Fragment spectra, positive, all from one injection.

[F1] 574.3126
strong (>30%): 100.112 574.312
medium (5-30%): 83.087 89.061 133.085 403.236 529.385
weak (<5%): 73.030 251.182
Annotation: Fragments with one fitting formula: 100.112 C6H14N+, 89.061 C4H9O2+, 73.030 C3H5O2+. Observed at 13.1 min.

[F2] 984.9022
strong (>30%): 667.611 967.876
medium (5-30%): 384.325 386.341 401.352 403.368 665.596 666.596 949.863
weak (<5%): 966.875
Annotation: Losses from the precursor: NH3 to 967.876, H2O + NH3 to 949.863. Observed at 12.6 min.

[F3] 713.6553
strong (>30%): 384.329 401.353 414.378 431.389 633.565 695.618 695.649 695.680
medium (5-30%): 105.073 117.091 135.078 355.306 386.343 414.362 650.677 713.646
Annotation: Formula candidates: C46H85N2O3+, score 0.61. The first would be C46H84N2O3 as [M+H]+. Under C46H85N2O3+: peaks explained: 695.649 C46H83N2O2+, 431.389 C29H51O2+, 401.353 C26H45N2O+, 386.343 C26H44NO+, 384.329 C26H42NO+, 117.091 C6H13O2+. Losses from the precursor: H2O to 695.649. Observed at 12.8 min.

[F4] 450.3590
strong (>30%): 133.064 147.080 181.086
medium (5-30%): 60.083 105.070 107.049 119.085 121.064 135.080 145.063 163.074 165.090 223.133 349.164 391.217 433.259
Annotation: Best ion formula, uncertain: C27H48NO4+. Confidence 0.53. Observed at 12.7 min.
Fragment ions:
  223.133: C13H19O3+
  181.086: C10H13O3+
  165.090: C10H13O2+
  163.074: C10H11O2+
  147.080: C10H11O+
  145.063: C10H9O+
  135.080: C9H11O+
  133.064: C9H9O+
  121.064: C8H9O+
  119.085: C9H11+
  107.049: C7H7O+
  105.070: C8H9+

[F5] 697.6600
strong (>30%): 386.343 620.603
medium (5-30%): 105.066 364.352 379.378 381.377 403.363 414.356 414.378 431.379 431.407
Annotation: Ion C46H85N2O2+, likely [M+H]+ of C46H84N2O2; structure open. This scan alone may not settle the call. Confidence 0.75. Observed at 13.1 min.
Structure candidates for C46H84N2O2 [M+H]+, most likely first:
  0.12 CCCCCCCCCCCCCCCCCCCC(=O)NCc1cccc(CNC(=O)CCCCCCCCCCCCCCCCC)c1 (in silico)
  0.88 something else
Fragment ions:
  386.343: C26H44NO+
  105.066: C3H9N2O2+

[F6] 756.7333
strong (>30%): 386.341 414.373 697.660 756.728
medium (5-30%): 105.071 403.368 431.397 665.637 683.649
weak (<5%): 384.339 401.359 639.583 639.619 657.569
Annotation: Formula candidates: C49H94N3O2+, score 0.60. Under C49H94N3O2+: peaks explained: 697.660 C46H85N2O2+, 683.649 C45H83N2O2+, 639.619 C43H79N2O+, 431.397 C28H51N2O+, 414.373 C28H48NO+, 403.368 C26H47N2O+, 386.341 C26H44NO+, 384.339 C25H42N3+. Losses from the precursor: C3H9N to 697.660. Observed at 13.1 min.

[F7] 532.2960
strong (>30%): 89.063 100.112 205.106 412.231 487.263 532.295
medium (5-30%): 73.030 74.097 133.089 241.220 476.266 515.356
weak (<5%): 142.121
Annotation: Best ion formula, uncertain: C35H38N3O2+. Observed at 12.5 min.

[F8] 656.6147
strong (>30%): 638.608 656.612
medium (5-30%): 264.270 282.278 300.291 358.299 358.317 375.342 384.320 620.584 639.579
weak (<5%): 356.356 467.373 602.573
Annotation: Probably Cer 40:0;O4, C40H81NO5, as [M+H]+. This scan alone may not settle the call. Confidence 0.82. Observed at 12.7 min.
Fragment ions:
  656.612: C40H82NO5+ precursor
  638.608: C40H80NO4+
  602.573: C36H76NO5+
  300.291: C18H38NO2+
  282.278: C18H36NO+
  264.270: C18H34N+

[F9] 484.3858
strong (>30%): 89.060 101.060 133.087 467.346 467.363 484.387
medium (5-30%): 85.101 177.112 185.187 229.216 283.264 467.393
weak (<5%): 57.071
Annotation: Formula candidates: C23H55N3O5P+, score 0.12. Fragments with one fitting formula: 89.060 C4H9O2+, 85.101 C6H13+. Observed at 13.0 min.

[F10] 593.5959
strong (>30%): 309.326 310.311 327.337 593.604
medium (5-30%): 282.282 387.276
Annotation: Formula candidates: C38H77N2O2+, score 0.79. The first would be C38H76N2O2 as [M+H]+. Under C38H77N2O2+: fragment formulas: 327.337 C20H43N2O+, 310.311 C20H40NO+, 309.326 C20H41N2+, 282.282 C18H36NO+. Observed at 12.8 min.

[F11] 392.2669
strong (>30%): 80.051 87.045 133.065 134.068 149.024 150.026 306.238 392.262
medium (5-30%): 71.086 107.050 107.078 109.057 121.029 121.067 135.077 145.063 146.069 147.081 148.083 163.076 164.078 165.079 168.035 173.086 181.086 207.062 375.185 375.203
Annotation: Fragments with one fitting formula: 87.045 C4H7O2+, 80.051 C5H6N+, 71.086 C5H11+. Observed at 13.0 min.

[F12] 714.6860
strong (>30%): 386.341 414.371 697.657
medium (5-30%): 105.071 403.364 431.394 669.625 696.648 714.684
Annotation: Ion C46H88N3O2+, likely [M+NH4]+ of C46H84N2O2; structure open. Confidence 0.74. Observed at 13.1 min.
Structure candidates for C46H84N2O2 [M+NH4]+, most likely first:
  0.16 CCCCCCCCCCCCCCCCCCCC(=O)NCc1cccc(CNC(=O)CCCCCCCCCCCCCCCCC)c1 (in silico)
  0.84 something else
Fragment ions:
  714.684: C46H88N3O2+ precursor
  697.657: C46H85N2O2+
  669.625: C44H81N2O2+
  414.371: C28H48NO+
  386.341: C26H44NO+
  105.071: C8H9+

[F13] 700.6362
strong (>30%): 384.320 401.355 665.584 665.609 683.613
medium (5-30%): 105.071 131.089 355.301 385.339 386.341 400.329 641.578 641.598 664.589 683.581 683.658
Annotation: Best ion formula, uncertain: C44H82N3O3+. Confidence 0.54. Observed at 13.0 min.
Fragment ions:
  683.613: C44H79N2O3+
  641.598: C42H77N2O2+
  401.355: C26H45N2O+
  400.329: C25H42N3O+
  385.339: C22H45N2O3+
  384.320: C21H42N3O3+
  355.301: C25H39O+

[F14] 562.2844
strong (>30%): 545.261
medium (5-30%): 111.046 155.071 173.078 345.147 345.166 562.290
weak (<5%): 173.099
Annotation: Best ion formula, uncertain: C26H44NO12+. Confidence 0.69. Observed at 13.0 min.
Fragment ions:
  562.290: C26H44NO12+ precursor
  545.261: C26H41O12+
  155.071: C8H11O3+

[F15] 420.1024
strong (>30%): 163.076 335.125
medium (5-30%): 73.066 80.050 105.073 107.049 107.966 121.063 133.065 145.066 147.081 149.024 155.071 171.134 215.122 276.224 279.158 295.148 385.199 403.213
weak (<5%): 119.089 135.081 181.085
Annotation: Best ion formula, uncertain: C19H16F6NO3+. Confidence 0.54. Observed at 12.9 min.
Structure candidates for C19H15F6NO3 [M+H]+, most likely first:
  0.14 COc1ccc(C(C)=O)cc1CC(=O)Nc1cc(C(F)(F)F)cc(C(F)(F)F)c1
  0.86 something else
Fragment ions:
  215.122: C15H16F+
  181.085: C10H13O3+
  155.071: C8H11O3+
  149.024: C8H5O3+
  73.066: C4H9O+

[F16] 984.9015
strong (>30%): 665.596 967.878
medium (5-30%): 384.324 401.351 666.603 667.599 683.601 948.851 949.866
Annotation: Losses from the precursor: NH3 to 967.878, H2O + NH3 to 949.866. Observed at 13.0 min.

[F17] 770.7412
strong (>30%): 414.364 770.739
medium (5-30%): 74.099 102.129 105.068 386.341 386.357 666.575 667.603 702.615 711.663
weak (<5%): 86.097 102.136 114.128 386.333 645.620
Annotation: Losses from the precursor: C3H9N to 711.663. Fragments with one fitting formula: 114.128 C7H16N+, 86.097 C5H12N+. Observed at 13.1 min.

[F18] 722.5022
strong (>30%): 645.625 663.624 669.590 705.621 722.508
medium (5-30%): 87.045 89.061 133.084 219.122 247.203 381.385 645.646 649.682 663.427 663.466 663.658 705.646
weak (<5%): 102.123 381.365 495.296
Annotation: Losses from the precursor: C3H9N to 663.427. Fragments with one fitting formula: 89.061 C4H9O2+, 87.045 C4H7O2+. Observed at 13.0 min.

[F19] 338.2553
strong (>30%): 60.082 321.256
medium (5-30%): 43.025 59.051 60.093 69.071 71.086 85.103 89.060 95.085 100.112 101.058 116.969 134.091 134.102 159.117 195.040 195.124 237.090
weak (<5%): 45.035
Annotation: Fragments with one fitting formula: 159.117 C12H15+, 100.112 C6H14N+, 89.060 C4H9O2+, 71.086 C5H11+, 60.082 C3H10N+. Observed at 12.5 min.

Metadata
Source given for the study: unidentified soil organisms
Acquired on: TripleTOF 5600
Method: positive mode, TripleTOF 5600
Material: soil
Project: Nitrogen deposition soil samples
Keywords: untargeted soil metabolomics
